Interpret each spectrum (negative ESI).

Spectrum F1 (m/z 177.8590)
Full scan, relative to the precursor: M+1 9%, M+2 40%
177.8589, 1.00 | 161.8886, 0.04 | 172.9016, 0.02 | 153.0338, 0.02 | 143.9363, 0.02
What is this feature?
Likely inorganic or metal-containing ion. Retention time: 1732 s. CE 21.5.

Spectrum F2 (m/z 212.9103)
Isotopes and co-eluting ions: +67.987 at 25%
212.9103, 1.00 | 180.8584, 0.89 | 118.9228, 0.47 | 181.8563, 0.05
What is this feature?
Likely inorganic or metal-containing ion. Retention time: 1733 s. CE 21.5.

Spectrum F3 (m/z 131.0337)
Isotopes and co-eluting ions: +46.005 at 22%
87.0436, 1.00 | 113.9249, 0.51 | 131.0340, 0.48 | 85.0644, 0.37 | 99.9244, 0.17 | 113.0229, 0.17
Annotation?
Neutral losses: H2O to 113.0229, CO2 to 87.0436. Retention time: 1733 s. CE 21.5.

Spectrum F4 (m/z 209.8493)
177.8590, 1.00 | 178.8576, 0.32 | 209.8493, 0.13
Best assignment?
Likely inorganic or metal-containing ion. Retention time: 1735 s. CE 21.5.

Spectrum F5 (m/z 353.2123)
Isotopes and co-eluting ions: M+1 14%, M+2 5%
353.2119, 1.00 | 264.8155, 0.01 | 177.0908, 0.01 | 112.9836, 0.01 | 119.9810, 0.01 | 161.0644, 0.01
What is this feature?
Best ion formula, uncertain: C23H29O3-. This scan alone may not settle the call. Retention time: 1736 s. CE 21.5.

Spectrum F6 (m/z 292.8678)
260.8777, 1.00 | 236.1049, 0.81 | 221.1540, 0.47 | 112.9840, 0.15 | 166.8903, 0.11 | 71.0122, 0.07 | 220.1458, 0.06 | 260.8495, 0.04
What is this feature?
Likely inorganic or metal-containing ion. The spectrum may be mixed. Retention time: 1736 s. CE 21.5.

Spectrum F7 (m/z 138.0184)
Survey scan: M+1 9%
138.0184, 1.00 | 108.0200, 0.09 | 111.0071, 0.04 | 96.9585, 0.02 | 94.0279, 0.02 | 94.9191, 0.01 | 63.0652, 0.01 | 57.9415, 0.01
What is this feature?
Neutral losses: HCN to 111.0071, CO2 to 94.0279. Retention time: 1738 s. CE 21.5.

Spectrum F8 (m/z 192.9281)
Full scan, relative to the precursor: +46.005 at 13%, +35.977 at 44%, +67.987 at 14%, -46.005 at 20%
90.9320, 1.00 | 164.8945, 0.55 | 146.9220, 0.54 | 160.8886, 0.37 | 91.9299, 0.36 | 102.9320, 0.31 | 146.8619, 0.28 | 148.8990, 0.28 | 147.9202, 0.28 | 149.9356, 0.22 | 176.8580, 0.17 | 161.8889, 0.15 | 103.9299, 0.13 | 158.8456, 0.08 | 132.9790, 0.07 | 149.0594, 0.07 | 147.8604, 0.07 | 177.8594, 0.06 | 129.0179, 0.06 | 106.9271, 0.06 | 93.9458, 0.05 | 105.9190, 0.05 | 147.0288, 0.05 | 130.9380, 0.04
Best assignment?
Likely inorganic or metal-containing ion. Retention time: 1738 s. CE 21.5.

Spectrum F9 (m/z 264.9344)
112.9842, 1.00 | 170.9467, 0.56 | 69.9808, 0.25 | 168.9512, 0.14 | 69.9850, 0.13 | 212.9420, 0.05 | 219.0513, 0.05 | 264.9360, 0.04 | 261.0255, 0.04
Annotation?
Likely inorganic or metal-containing ion. Retention time: 1739 s. CE 21.5.

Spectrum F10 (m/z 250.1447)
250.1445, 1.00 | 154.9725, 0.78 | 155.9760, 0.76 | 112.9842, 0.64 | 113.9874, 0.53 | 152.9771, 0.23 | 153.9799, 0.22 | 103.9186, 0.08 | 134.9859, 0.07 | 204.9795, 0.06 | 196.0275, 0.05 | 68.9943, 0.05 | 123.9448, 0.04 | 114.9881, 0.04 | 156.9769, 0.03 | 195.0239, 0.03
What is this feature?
Likely inorganic or metal-containing ion. The spectrum may be mixed. Retention time: 1739 s. CE 21.5.

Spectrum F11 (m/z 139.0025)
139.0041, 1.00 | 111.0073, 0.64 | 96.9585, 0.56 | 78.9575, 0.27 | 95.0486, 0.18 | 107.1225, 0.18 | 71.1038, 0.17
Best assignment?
Best ion formula, uncertain: C6H3O4-. The spectrum may be mixed. Retention time: 1739 s. CE 21.5.

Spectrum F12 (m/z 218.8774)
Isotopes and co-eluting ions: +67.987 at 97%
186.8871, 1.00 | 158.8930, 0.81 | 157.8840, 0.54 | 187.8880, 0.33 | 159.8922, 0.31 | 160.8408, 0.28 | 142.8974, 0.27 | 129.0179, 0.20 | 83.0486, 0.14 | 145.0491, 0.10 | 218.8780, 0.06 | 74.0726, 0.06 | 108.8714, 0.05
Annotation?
Likely inorganic or metal-containing ion. Retention time: 1740 s. CE 21.5.

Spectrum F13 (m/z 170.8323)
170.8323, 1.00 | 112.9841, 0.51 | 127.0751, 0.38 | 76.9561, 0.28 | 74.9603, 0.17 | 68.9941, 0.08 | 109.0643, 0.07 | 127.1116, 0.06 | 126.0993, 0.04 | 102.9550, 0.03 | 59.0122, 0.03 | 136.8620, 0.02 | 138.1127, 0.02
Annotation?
Likely inorganic or metal-containing ion. The spectrum may be mixed. Retention time: 1740 s. CE 21.5.

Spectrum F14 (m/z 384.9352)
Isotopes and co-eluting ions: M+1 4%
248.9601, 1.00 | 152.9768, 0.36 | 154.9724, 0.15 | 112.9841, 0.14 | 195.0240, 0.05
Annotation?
Likely inorganic or metal-containing ion. Retention time: 1741 s. CE 21.5.

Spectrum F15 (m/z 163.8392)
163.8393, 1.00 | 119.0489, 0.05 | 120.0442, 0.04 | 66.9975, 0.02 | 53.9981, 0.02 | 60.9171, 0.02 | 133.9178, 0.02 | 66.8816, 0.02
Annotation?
Likely inorganic or metal-containing ion. This scan alone may not settle the call. Retention time: 1741 s. CE 21.5.

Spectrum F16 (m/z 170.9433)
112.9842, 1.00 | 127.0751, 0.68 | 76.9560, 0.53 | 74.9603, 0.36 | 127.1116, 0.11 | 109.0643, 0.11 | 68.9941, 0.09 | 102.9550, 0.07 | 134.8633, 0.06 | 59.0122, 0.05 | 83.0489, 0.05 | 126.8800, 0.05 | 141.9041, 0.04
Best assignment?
Likely inorganic or metal-containing ion. The spectrum may be mixed. Retention time: 1741 s. CE 21.5.

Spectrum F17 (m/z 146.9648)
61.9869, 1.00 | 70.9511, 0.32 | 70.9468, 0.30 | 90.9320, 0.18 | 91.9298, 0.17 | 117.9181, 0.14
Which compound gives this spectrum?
Likely inorganic or metal-containing ion. The spectrum may be mixed. Retention time: 1742 s. CE 21.5.

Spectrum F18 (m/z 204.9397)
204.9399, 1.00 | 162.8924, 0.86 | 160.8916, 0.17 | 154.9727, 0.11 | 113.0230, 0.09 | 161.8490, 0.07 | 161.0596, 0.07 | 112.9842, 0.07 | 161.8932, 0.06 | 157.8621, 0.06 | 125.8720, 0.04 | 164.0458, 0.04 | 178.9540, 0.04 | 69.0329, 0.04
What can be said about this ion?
Likely inorganic or metal-containing ion. Retention time: 1742 s. CE 21.5.

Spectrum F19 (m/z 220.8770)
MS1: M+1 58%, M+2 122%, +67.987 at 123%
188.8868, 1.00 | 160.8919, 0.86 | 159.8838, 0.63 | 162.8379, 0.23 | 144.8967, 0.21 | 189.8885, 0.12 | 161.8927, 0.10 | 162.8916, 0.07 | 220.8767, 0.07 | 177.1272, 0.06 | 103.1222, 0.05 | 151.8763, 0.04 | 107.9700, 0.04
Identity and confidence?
Likely inorganic or metal-containing ion. Retention time: 1743 s. CE 21.5.

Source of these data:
Sample origin: Solanum lycopersicum
MS platform: Thermo Q Exactive Plus Orbitrap
Run details: material: roots; strain: Moneymaker; extract: isopropanol/chloroform/methanol lipid extraction; treatment: control (no waterlogging); method: C30 reversed phase, negative mode; chromatography: Reversed phase; Thermo Accucore C30 (150 x 2.1mm,2.6um)
Data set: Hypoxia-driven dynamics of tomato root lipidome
